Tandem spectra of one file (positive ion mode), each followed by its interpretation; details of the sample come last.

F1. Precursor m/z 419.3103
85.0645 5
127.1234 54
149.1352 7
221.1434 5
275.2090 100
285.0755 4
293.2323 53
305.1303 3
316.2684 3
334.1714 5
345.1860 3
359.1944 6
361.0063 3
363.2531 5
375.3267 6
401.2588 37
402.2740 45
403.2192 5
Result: Small ions: 127.1234 C7H15N2+. Formula candidates: C21H43N2O6+, score 0.17. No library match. tR 1942 s.

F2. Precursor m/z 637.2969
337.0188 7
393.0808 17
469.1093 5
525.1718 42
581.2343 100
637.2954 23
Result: Neutral losses: C4H8 to 581.2343. Formula candidates: C31H45N2O12+, score 0.13. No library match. tR 1765 s.

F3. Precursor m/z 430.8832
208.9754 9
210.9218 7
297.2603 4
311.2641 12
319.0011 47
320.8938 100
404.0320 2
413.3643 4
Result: Reads as inorganic or metal-containing ion. This scan alone may not settle the call. (p = 0.78). tR 1996 s.

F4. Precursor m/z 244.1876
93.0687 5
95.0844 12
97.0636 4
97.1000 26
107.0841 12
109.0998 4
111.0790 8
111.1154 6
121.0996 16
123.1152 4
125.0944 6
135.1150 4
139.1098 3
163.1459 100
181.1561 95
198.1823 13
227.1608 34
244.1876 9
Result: Neutral losses: NH3 to 227.1608, CH2O2 to 198.1823. No formula scored well. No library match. tR 1702 s.

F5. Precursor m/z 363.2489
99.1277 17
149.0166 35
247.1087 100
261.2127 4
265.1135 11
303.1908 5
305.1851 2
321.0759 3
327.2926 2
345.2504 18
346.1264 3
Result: Tentative composition C20H36NaO4+. This scan alone may not settle the call. Some main peaks are unassigned, so the spectrum may be mixed. tR 1721 s.

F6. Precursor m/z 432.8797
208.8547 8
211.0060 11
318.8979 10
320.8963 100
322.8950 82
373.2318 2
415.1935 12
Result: Reads as inorganic or metal-containing ion. This scan alone may not settle the call. (p = 0.78). tR 1811 s.

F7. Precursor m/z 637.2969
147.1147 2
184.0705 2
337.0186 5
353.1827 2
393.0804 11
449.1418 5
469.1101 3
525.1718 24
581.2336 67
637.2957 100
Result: Neutral losses: C4H8 to 581.2336. Formula candidates: C31H45N2O12+, score 0.12. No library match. tR 1703 s.

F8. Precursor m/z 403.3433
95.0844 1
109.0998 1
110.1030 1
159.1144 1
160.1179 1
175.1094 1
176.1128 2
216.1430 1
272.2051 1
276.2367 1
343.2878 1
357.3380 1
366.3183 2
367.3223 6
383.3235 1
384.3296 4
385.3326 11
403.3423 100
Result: Neutral losses: H2O to 385.3326, 2 H2O to 367.3223. No formula scored well. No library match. tR 1904 s.

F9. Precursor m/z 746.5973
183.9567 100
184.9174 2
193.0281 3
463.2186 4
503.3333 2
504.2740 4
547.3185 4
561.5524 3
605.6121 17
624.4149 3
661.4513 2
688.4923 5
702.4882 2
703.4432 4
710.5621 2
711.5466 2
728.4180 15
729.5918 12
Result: Formula candidates: C42H86NO5P2+, score 0.12. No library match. tR 1921 s.

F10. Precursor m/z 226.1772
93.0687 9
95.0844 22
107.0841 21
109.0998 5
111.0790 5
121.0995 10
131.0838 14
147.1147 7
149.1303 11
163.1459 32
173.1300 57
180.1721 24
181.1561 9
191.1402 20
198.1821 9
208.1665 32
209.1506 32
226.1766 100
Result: Neutral losses: NH3 to 209.1506, H2O to 208.1665, H2O + NH3 to 191.1402, CH2O2 to 180.1721. No formula scored well. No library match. tR 1705 s.

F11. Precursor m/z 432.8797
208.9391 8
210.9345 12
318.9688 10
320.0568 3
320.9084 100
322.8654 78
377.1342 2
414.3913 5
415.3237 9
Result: Reads as inorganic or metal-containing ion. (p = 0.80). tR 1935 s.

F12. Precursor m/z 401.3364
95.0844 5
97.0636 18
109.0997 4
149.0940 4
175.1094 4
177.1248 30
207.2077 6
215.1399 4 C10H19N2O3+
229.1552 4 C11H21N2O3+
253.1913 4
257.1862 7 C13H25N2O3+
271.2017 8 C14H27N2O3+
287.2689 4 C16H35N2O2+
311.2899 7
325.2843 4 C19H37N2O2+ (loss of C3H8O2)
365.3151 17 C22H41N2O2+ (loss of 2 H2O)
383.3256 80 C22H43N2O3+ (loss of H2O)
401.3358 100 precursor
Result: Tentative composition C22H45N2O4+. This scan alone may not settle the call. (p = 0.73). tR 1886 s.

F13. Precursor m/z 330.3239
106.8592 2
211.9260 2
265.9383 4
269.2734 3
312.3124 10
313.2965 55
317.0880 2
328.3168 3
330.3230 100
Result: Neutral losses: NH3 to 313.2965, H2O to 312.3124. No formula scored well. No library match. tR 1716 s.

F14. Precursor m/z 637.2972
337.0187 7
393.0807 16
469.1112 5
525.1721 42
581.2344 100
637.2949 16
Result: Neutral losses: C4H8 to 581.2344. Formula candidates: C31H45N2O12+, score 0.17; C34H46NaO10+, score 0.11. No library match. tR 1831 s.

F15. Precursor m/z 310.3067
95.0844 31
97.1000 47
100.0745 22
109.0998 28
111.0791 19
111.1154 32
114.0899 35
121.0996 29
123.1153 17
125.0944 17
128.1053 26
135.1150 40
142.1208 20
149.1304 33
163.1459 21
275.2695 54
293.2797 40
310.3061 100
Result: Neutral losses: NH3 to 293.2797, H2O + NH3 to 275.2695. No formula scored well. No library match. tR 1828 s.

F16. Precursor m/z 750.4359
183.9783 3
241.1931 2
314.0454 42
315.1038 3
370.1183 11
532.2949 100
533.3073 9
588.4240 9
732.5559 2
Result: Formula candidates: C47H60NO7+, score 0.31. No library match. tR 1962 s.

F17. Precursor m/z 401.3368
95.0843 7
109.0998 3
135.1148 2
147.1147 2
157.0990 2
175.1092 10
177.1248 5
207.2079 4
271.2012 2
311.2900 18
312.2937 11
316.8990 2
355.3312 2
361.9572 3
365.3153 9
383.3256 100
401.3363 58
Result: Neutral losses: H2O to 383.3256. Formula candidates: C22H45N2O4+, score 0.89. Top candidate: [M+H]+ of C22H44N2O4. Under C22H45N2O4+: main product ions: 383.3256 C22H43N2O3+, 365.3153 C22H41N2O2+. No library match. tR 1778 s.

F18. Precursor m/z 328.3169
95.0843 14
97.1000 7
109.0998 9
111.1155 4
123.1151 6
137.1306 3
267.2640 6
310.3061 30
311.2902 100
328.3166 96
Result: Neutral losses: NH3 to 311.2902, H2O to 310.3061. No formula scored well. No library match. tR 1701 s.

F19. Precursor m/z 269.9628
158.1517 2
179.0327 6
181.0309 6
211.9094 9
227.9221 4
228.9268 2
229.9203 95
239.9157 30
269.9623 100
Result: Reads as inorganic or metal-containing ion. (p = 0.80). tR 1930 s.

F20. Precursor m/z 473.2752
251.0418 3
263.0432 11
305.0896 42
307.1056 6
319.1045 12
361.1511 100 C16H25O9+
363.1670 5 C16H27O9+
375.1651 3
417.2131 61 C20H33O9+ (loss of C4H8)
473.2702 2 precursor
Result: Tentative composition C24H41O9+. The call may need more than this one scan. (p = 0.76). tR 1762 s.

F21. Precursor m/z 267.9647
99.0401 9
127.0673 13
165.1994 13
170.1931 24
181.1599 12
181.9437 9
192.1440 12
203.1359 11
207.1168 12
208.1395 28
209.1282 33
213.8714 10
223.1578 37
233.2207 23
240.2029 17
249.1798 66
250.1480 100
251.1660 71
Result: Reads as inorganic or metal-containing ion. This scan alone may not settle the call. (p = 0.78). tR 1930 s.

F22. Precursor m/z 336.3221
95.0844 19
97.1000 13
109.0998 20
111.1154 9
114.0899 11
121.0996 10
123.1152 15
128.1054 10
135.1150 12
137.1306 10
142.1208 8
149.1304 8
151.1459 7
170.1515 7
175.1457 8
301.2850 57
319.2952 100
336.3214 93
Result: Neutral losses: NH3 to 319.2952, H2O + NH3 to 301.2850. No formula scored well. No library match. tR 1936 s.

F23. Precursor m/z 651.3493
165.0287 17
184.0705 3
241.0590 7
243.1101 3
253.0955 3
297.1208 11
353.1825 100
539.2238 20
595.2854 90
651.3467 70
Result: Neutral losses: C4H8 to 595.2854. Formula candidates: C33H51N2O11+, score 0.09. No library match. tR 1768 s.

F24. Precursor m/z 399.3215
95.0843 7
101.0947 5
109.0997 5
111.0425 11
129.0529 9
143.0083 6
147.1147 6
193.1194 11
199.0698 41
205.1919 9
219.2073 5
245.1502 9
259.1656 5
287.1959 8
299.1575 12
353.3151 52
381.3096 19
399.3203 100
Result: Neutral losses: H2O to 381.3096, CH2O2 to 353.3151. No formula scored well. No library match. tR 1767 s.

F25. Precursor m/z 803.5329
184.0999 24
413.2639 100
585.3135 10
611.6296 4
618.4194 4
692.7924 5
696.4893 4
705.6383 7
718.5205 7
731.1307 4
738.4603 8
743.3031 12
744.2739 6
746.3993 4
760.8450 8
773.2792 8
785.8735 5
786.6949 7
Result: Tentative composition C45H76N2O8P+. This scan alone may not settle the call. tR 1974 s.

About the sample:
Organism or sample type: Homo sapiens
Mass spectrometer: LTQ Orbitrap Velos
Extract: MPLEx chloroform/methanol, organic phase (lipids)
Material: cultured lung cells, lipid extract
Treatment: pandemic H1N1 influenza virus (Cal04)
Method: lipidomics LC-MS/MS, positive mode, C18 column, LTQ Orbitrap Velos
Time: 0 h
Strain: Calu-3
Project: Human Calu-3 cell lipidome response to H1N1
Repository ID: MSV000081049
